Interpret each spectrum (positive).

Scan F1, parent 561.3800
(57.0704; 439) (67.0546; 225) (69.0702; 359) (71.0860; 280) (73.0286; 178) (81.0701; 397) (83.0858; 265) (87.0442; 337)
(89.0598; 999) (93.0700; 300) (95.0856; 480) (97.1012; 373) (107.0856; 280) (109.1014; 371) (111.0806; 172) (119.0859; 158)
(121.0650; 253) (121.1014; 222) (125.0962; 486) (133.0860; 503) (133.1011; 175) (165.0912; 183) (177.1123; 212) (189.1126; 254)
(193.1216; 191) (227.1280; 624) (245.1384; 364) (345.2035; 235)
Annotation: Candidate ion formulas, none certain: C33H53O7+ 0.50. The first would be C33H52O7 as [M+H]+. Under C33H53O7+: peaks explained: 245.1384 C12H21O5+, 227.1280 C12H19O4+, 193.1216 C12H17O2+, 189.1126 C9H17O4+, 165.0912 C10H13O2+, 133.1011 C10H13+, 125.0962 C8H13O+, 121.1014 C9H13+, 121.0650 C8H9O+, 119.0859 C9H11+, 111.0806 C7H11O+, 109.1014 C8H13+, 107.0856 C8H11+, 97.1012 C7H13+, 95.0856 C7H11+, 93.0700 C7H9+, 87.0442 C4H7O2+, 83.0858 C6H11+, 81.0701 C6H9+, 73.0286 C3H5O2+, 71.0860 C5H11+, 69.0702 C5H9+, 67.0546 C5H7+, 57.0704 C4H9+. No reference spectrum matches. RT = 249 s

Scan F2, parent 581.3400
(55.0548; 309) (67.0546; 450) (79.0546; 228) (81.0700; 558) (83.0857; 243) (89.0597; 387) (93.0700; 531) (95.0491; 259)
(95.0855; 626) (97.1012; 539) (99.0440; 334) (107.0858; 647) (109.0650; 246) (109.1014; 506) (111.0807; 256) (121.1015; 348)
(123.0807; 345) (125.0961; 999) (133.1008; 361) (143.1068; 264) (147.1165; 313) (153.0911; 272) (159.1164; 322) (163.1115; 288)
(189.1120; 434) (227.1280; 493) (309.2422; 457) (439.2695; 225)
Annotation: By mass alone: 159.1164 C12H15+, 147.1165 C11H15+, 133.1008 C10H13+, 121.1015 C9H13+, 109.1014 C8H13+, 107.0858 C8H11+, 97.1012 C7H13+, 95.0855 C7H11+, 93.0700 C7H9+, 89.0597 C4H9O2+, 83.0857 C6H11+, 81.0700 C6H9+, 79.0546 C6H7+, 67.0546 C5H7+, 55.0548 C4H7+. Commonly read as 89.0597 (polyethylene glycol unit), though other structures fit. No confident formula. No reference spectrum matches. RT = 229 s

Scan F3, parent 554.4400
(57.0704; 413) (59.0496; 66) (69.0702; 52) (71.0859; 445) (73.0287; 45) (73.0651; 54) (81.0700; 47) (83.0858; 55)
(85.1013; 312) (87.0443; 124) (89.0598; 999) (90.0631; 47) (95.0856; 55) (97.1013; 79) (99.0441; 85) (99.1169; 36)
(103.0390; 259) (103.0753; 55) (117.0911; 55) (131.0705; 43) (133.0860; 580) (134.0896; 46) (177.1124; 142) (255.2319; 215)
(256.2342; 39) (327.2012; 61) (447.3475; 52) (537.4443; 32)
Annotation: Tentative composition C32H60NO6+. This ion alone may not settle the call. Estimated probability 0.64. RT = 293 s.
Fragment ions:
- m/z 57.0704 C4H9+
- m/z 59.0496 C3H7O+
- m/z 69.0702 C5H9+
- m/z 71.0859 C5H11+
- m/z 73.0287 C3H5O2+
- m/z 73.0651 C4H9O+
- m/z 81.0700 C6H9+
- m/z 83.0858 C6H11+
- m/z 85.1013 C6H13+
- m/z 87.0443 C4H7O2+
- m/z 95.0856 C7H11+
- m/z 97.1013 C7H13+
- m/z 99.0441 C5H7O2+
- m/z 103.0390 C4H7O3+
- m/z 103.0753 C5H11O2+
- m/z 117.0911 C6H13O2+
- m/z 131.0705 C6H11O3+
- m/z 255.2319 C16H31O2+

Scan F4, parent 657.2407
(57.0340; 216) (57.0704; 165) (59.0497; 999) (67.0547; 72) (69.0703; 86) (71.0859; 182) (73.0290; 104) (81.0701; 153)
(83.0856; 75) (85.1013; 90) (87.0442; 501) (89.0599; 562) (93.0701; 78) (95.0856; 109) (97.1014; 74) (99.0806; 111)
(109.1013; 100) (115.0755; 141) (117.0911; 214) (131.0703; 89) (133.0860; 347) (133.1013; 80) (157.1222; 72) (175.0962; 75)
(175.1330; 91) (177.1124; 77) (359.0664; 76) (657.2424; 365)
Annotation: By mass alone: 133.1013 C10H13+, 109.1013 C8H13+, 97.1014 C7H13+, 95.0856 C7H11+, 93.0701 C7H9+, 89.0599 C4H9O2+, 87.0442 C4H7O2+, 85.1013 C6H13+, 83.0856 C6H11+, 81.0701 C6H9+, 73.0290 C3H5O2+, 71.0859 C5H11+, 69.0703 C5H9+, 67.0547 C5H7+, 59.0497 C3H7O+, 57.0704 C4H9+, 57.0340 C3H5O+. Commonly read as 89.0599 (polyethylene glycol unit), though other structures fit. Candidate ion formulas, none certain: C30H41O16+ 0.36. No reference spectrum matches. RT = 315 s

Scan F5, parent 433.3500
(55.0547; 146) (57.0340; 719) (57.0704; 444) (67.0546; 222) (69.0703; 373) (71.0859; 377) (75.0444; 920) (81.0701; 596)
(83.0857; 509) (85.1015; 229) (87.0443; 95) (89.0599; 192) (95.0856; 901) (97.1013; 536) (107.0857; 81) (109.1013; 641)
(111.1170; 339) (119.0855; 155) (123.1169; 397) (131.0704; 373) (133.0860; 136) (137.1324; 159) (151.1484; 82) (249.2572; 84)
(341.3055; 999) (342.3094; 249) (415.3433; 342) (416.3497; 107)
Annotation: [M+H]+ of C24H48O6; a weak lead is 3-(2,3-Dihydroxypropoxy)-2-hydroxypropyl stearate, CCCCCCCCCCCCCCCCCC(=O)OCC(O)COCC(O)CO or something close to it. Estimated probability 0.57. RT = 302 s.
Fragment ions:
- m/z 55.0547 C4H7+
- m/z 57.0340 C3H5O+
- m/z 57.0704 C4H9+
- m/z 67.0546 C5H7+
- m/z 69.0703 C5H9+
- m/z 71.0859 C5H11+
- m/z 75.0444 C3H7O2+
- m/z 81.0701 C6H9+
- m/z 83.0857 C6H11+
- m/z 85.1015 C6H13+
- m/z 87.0443 C4H7O2+
- m/z 95.0856 C7H11+
- m/z 97.1013 C7H13+
- m/z 107.0857 C8H11+
- m/z 109.1013 C8H13+
- m/z 111.1170 C8H15+
- m/z 119.0855 C9H11+
- m/z 123.1169 C9H15+
- m/z 131.0704 C6H11O3+
- m/z 137.1324 C10H17+
- m/z 151.1484 C11H19+
- m/z 341.3055 C21H41O3+ (C3H8O3 lost)
- m/z 415.3433 C24H47O5+ (H2O lost)
Chance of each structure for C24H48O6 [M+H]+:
- 3-(2,3-Dihydroxypropoxy)-2-hydroxypropyl stearate, CCCCCCCCCCCCCCCCCC(=O)OCC(O)COCC(O)CO (57%)
- [2-(2,3-dihydroxypropoxy)-3-hydroxypropyl] octadecanoate, CCCCCCCCCCCCCCCCCC(=O)OCC(CO)OCC(O)CO (7%)
- CCCCCCCCCCCCCCCCCC(=O)OC(CO)COCC(O)CO (6%)
- CC(C)CCCCCCCCCCCCCCC(=O)OCC(O)COCC(O)CO (3%)
- something else (27%)

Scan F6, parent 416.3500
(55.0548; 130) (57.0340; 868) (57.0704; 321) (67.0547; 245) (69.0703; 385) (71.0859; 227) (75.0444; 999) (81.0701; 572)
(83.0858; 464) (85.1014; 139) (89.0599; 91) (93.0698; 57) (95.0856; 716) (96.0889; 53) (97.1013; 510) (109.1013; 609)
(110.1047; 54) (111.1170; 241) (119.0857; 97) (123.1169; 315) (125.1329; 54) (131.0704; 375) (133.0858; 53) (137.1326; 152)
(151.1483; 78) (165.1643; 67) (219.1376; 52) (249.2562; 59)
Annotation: By mass alone: 165.1643 C12H21+, 151.1483 C11H19+, 137.1326 C10H17+, 125.1329 C9H17+, 123.1169 C9H15+, 119.0857 C9H11+, 111.1170 C8H15+, 109.1013 C8H13+, 97.1013 C7H13+, 95.0856 C7H11+, 93.0698 C7H9+, 89.0599 C4H9O2+, 85.1014 C6H13+, 83.0858 C6H11+, 81.0701 C6H9+, 75.0444 C3H7O2+, 71.0859 C5H11+, 69.0703 C5H9+, 67.0547 C5H7+, 57.0704 C4H9+, 57.0340 C3H5O+, 55.0548 C4H7+. Candidate ion formulas, none certain: C27H46NO2+ 0.26. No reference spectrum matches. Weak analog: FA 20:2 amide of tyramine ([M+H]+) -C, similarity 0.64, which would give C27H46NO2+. RT = 301 s

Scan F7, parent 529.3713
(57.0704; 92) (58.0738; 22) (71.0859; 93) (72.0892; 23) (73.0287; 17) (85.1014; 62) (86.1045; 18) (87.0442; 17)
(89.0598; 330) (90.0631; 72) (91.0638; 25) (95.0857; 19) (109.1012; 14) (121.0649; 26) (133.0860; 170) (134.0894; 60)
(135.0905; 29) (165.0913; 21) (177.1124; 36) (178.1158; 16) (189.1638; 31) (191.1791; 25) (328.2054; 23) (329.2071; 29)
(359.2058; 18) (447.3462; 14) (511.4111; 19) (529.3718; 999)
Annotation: [M+Na]+ of C27H54O8; a weak lead is CCCCCCCCCCCCCCCCCC(=O)OCC(O)COCC(O)COCC(O)CO or something close to it. This ion alone may not settle the call. Estimated probability 0.51. RT = 290 s.
Fragment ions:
- m/z 57.0704 C4H9+
- m/z 71.0859 C5H11+
- m/z 73.0287 C3H5O2+
- m/z 85.1014 C6H13+
- m/z 87.0442 C4H7O2+
- m/z 95.0857 C7H11+
- m/z 109.1012 C8H13+
- m/z 121.0649 C8H9O+
- m/z 165.0913 C10H13O2+
- m/z 189.1638 C14H21+
- m/z 191.1791 C14H23+
- m/z 359.2058 C16H32NaO7+
- m/z 529.3718 precursor

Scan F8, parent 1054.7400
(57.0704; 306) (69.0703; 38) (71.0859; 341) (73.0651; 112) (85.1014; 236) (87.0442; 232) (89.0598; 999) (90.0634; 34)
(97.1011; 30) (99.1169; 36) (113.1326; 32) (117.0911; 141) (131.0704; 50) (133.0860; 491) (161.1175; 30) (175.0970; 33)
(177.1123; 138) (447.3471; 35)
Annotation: Tentative composition C51H108NO20+. Estimated probability 0.69. RT = 273 s.
Fragment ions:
- m/z 57.0704 C4H9+
- m/z 71.0859 C5H11+
- m/z 73.0651 C4H9O+
- m/z 85.1014 C6H13+
- m/z 87.0442 C4H7O2+
- m/z 89.0598 C4H9O2+
- m/z 117.0911 C6H13O2+
- m/z 131.0704 C6H11O3+
- m/z 133.0860 C6H13O3+
- m/z 177.1123 C8H17O4+
Chance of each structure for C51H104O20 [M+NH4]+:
- CCCCCCCCCCCCCOCCOCCOCCOCCOCCOCCOCCOCCOCCOCCOCCOCCOCCOCCOCCOCCOCCOCCOCCO (24%)
- CC(C)CCCCCCCCCCOCCOCCOCCOCCOCCOCCOCCOCCOCCOCCOCCOCCOCCOCCOCCOCCOCCOCCOCCO (5%)
- something else (71%)

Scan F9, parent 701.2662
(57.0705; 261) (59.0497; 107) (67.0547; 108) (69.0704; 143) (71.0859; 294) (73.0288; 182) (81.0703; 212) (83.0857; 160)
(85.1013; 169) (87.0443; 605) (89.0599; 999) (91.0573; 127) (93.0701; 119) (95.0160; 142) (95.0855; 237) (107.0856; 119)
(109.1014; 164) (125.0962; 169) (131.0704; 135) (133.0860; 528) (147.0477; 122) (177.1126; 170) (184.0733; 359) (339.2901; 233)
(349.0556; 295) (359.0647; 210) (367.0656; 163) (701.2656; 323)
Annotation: By mass alone: 109.1014 C8H13+, 107.0856 C8H11+, 95.0855 C7H11+, 93.0701 C7H9+, 89.0599 C4H9O2+, 87.0443 C4H7O2+, 85.1013 C6H13+, 83.0857 C6H11+, 81.0703 C6H9+, 73.0288 C3H5O2+, 71.0859 C5H11+, 69.0704 C5H9+, 67.0547 C5H7+, 59.0497 C3H7O+, 57.0705 C4H9+. Commonly read as 89.0599 (polyethylene glycol unit), though other structures fit. No confident formula. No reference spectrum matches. RT = 314 s

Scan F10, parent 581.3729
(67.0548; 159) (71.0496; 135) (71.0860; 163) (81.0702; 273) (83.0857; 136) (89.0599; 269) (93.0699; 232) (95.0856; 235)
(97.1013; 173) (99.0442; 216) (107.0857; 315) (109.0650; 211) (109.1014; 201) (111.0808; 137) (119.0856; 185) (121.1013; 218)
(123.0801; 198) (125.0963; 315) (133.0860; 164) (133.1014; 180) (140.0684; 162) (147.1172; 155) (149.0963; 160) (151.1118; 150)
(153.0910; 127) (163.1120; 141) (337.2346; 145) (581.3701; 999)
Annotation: By mass alone: 147.1172 C11H15+, 133.1014 C10H13+, 121.1013 C9H13+, 119.0856 C9H11+, 109.1014 C8H13+, 107.0857 C8H11+, 97.1013 C7H13+, 95.0856 C7H11+, 93.0699 C7H9+, 89.0599 C4H9O2+, 83.0857 C6H11+, 81.0702 C6H9+, 71.0860 C5H11+, 67.0548 C5H7+. Commonly read as 89.0599 (polyethylene glycol unit), though other structures fit. No confident formula. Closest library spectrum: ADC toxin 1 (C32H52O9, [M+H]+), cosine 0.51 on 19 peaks; too weak to name it. RT = 240 s

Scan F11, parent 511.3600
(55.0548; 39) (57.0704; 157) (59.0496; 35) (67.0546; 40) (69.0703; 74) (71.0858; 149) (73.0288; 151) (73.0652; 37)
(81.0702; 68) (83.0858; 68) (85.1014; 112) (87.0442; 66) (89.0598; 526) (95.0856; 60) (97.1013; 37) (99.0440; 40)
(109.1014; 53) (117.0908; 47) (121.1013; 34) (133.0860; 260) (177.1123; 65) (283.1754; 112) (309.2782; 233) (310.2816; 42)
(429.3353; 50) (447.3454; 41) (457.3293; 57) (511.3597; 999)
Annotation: Mass differences fit 3 H2O to 457.3293. By mass alone: 121.1013 C9H13+, 109.1014 C8H13+, 97.1013 C7H13+, 95.0856 C7H11+, 89.0598 C4H9O2+, 87.0442 C4H7O2+, 85.1014 C6H13+, 83.0858 C6H11+, 81.0702 C6H9+, 73.0288 C3H5O2+, 71.0858 C5H11+, 69.0703 C5H9+, 67.0546 C5H7+, 59.0496 C3H7O+, 57.0704 C4H9+, 55.0548 C4H7+. Commonly read as 89.0598 (polyethylene glycol unit), though other structures fit. Candidate ion formulas, none certain: C29H51O7+ 0.24. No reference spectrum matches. RT = 310 s

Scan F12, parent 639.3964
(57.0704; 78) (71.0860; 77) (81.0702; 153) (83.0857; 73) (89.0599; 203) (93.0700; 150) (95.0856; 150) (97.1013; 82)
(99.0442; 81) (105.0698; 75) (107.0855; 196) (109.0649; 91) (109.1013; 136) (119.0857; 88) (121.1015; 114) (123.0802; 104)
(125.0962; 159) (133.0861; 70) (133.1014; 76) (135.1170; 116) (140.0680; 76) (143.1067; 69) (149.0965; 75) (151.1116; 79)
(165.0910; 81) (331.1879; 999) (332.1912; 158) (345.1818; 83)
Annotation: By mass alone: 135.1170 C10H15+, 133.1014 C10H13+, 121.1015 C9H13+, 119.0857 C9H11+, 109.1013 C8H13+, 107.0855 C8H11+, 105.0698 C8H9+, 97.1013 C7H13+, 95.0856 C7H11+, 93.0700 C7H9+, 89.0599 C4H9O2+, 83.0857 C6H11+, 81.0702 C6H9+, 71.0860 C5H11+, 57.0704 C4H9+. Commonly read as 89.0599 (polyethylene glycol unit), though other structures fit. No confident formula. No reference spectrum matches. RT = 246 s

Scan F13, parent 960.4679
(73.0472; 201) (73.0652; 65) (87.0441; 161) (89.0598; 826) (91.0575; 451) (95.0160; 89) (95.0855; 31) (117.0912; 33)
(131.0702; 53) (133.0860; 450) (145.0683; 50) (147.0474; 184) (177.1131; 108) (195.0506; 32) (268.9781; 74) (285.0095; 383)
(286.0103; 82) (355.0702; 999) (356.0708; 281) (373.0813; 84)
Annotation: By mass alone: 89.0598 C4H9O2+, 87.0441 C4H7O2+. Commonly read as 89.0598 (polyethylene glycol unit), though other structures fit. No confident formula. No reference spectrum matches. RT = 309 s

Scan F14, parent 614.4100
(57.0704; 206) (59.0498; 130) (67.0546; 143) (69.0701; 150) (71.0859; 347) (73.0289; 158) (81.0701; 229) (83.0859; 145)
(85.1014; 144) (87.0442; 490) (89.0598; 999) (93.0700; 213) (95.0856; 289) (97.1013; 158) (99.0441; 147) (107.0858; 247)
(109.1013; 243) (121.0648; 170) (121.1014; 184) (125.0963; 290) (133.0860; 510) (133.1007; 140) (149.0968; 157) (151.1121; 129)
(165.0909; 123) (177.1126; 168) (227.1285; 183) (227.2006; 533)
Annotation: By mass alone: 149.0968 C10H13O+, 133.1007 C10H13+, 121.1014 C9H13+, 109.1013 C8H13+, 107.0858 C8H11+, 97.1013 C7H13+, 95.0856 C7H11+, 93.0700 C7H9+, 89.0598 C4H9O2+, 87.0442 C4H7O2+, 85.1014 C6H13+, 83.0859 C6H11+, 81.0701 C6H9+, 73.0289 C3H5O2+, 71.0859 C5H11+, 69.0701 C5H9+, 67.0546 C5H7+, 59.0498 C3H7O+, 57.0704 C4H9+. Commonly read as 89.0598 (polyethylene glycol unit), though other structures fit. No confident formula. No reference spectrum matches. RT = 249 s

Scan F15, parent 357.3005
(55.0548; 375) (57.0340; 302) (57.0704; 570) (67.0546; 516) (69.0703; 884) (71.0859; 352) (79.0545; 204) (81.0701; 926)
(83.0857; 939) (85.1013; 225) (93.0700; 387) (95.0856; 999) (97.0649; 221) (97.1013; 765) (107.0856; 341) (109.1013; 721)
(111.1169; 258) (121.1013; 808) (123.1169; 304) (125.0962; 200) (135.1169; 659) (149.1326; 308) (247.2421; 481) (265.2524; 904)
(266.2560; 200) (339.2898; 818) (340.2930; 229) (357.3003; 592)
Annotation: Likely the lipid MG 18:1 (C21H40O4, [M+H]+). Estimated probability 0.80. RT = 251 s.
Fragment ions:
- m/z 55.0548 C4H7+
- m/z 57.0340 C3H5O+
- m/z 57.0704 C4H9+
- m/z 67.0546 C5H7+
- m/z 69.0703 C5H9+
- m/z 71.0859 C5H11+
- m/z 79.0545 C6H7+
- m/z 81.0701 C6H9+
- m/z 83.0857 C6H11+
- m/z 85.1013 C6H13+
- m/z 93.0700 C7H9+
- m/z 95.0856 C7H11+
- m/z 97.0649 C6H9O+
- m/z 97.1013 C7H13+
- m/z 107.0856 C8H11+
- m/z 109.1013 C8H13+
- m/z 111.1169 C8H15+
- m/z 121.1013 C9H13+
- m/z 123.1169 C9H15+
- m/z 125.0962 C8H13O+
- m/z 135.1169 C10H15+
- m/z 149.1326 C11H17+
- m/z 247.2421 C18H31+
- m/z 265.2524 C18H33O+ (C3H8O3 lost)
- m/z 339.2898 C21H39O3+ (H2O lost)
- m/z 357.3003 precursor

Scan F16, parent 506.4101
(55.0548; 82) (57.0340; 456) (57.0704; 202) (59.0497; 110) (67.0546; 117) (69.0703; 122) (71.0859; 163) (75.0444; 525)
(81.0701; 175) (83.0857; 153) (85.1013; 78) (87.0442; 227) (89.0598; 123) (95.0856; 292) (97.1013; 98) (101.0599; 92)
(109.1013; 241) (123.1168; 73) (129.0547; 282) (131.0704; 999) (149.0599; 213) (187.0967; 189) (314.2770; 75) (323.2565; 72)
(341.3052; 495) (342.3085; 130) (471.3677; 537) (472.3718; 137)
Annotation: By mass alone: 123.1168 C9H15+, 109.1013 C8H13+, 97.1013 C7H13+, 95.0856 C7H11+, 89.0598 C4H9O2+, 87.0442 C4H7O2+, 85.1013 C6H13+, 83.0857 C6H11+, 81.0701 C6H9+, 75.0444 C3H7O2+, 71.0859 C5H11+, 69.0703 C5H9+, 67.0546 C5H7+, 59.0497 C3H7O+, 57.0704 C4H9+, 57.0340 C3H5O+, 55.0548 C4H7+. No confident formula. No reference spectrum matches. RT = 313 s

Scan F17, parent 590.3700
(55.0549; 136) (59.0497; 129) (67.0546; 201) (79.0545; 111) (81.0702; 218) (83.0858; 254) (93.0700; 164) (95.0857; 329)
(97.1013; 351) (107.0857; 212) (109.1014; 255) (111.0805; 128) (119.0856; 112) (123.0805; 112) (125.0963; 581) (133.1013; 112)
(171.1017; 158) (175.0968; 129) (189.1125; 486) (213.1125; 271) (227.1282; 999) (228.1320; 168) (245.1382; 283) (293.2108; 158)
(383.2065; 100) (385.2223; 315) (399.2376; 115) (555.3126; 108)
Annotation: By mass alone: 133.1013 C10H13+, 119.0856 C9H11+, 109.1014 C8H13+, 107.0857 C8H11+, 97.1013 C7H13+, 95.0857 C7H11+, 93.0700 C7H9+, 83.0858 C6H11+, 81.0702 C6H9+, 79.0545 C6H7+, 67.0546 C5H7+, 59.0497 C3H7O+, 55.0549 C4H7+. Candidate ion formulas, none certain: C33H52NO8+ 0.33. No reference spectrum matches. RT = 227 s

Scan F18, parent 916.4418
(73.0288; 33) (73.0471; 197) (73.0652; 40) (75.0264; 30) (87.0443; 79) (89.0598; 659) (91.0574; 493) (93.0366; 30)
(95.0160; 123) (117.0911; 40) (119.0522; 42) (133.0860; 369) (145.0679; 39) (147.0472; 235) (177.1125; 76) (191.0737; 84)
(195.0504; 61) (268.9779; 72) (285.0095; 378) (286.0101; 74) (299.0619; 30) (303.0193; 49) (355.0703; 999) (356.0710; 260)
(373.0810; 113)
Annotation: By mass alone: 89.0598 C4H9O2+, 87.0443 C4H7O2+. Commonly read as 89.0598 (polyethylene glycol unit), though other structures fit. No confident formula. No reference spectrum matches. RT = 309 s

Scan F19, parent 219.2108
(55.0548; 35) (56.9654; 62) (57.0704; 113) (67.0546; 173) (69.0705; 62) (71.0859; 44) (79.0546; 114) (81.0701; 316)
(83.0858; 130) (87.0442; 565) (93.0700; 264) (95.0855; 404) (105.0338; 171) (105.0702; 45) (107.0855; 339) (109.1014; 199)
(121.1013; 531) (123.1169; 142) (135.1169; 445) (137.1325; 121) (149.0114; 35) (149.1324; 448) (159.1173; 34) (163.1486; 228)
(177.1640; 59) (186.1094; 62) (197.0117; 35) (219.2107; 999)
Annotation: The ion is C16H27+. Estimated probability 0.94. RT = 244 s.
Fragment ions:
- m/z 55.0548 C4H7+
- m/z 57.0704 C4H9+
- m/z 67.0546 C5H7+
- m/z 69.0705 C5H9+
- m/z 71.0859 C5H11+
- m/z 79.0546 C6H7+
- m/z 81.0701 C6H9+
- m/z 83.0858 C6H11+
- m/z 93.0700 C7H9+
- m/z 95.0855 C7H11+
- m/z 105.0702 C8H9+
- m/z 107.0855 C8H11+
- m/z 109.1014 C8H13+
- m/z 121.1013 C9H13+ (C7H14 lost)
- m/z 123.1169 C9H15+ (C7H12 lost)
- m/z 135.1169 C10H15+ (C6H12 lost)
- m/z 137.1325 C10H17+ (C6H10 lost)
- m/z 149.1324 C11H17+ (C5H10 lost)
- m/z 163.1486 C12H19+ (C4H8 lost)
- m/z 177.1640 C13H21+ (C3H6 lost)
- m/z 219.2107 precursor

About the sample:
Source: Homo sapiens
Acquired on: Q Exactive
Sample metadata: extract: ethanol-water (9:1); material: feces; method: C18 reverse phase, positive ESI, Q Exactive
Accession: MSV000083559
